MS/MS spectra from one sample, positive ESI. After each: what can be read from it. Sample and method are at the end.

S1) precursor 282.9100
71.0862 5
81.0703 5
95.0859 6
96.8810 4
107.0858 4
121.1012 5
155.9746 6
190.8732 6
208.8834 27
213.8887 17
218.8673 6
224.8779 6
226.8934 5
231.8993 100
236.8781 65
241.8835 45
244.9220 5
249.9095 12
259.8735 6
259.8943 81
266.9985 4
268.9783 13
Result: Reads as inorganic or metal-containing ion. Estimated probability 0.80. RT 1011 s.

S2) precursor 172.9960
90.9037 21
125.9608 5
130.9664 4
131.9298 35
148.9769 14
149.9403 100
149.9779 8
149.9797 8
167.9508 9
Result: Reads as inorganic or metal-containing ion. Estimated probability 0.80. RT 875 s.

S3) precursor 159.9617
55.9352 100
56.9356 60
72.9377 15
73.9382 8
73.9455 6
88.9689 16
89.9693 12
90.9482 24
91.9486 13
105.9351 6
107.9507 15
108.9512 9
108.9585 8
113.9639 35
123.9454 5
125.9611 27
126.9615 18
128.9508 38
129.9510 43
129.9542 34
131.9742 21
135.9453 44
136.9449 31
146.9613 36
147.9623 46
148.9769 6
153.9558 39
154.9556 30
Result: Reads as inorganic or metal-containing ion. Estimated probability 0.80. RT 859 s.

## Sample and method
Source given for the study: environmental samples
Run details: method: laboratory 9; material: marine dissolved organic matter, PPL extract; extract: PPL solid-phase extraction
Study: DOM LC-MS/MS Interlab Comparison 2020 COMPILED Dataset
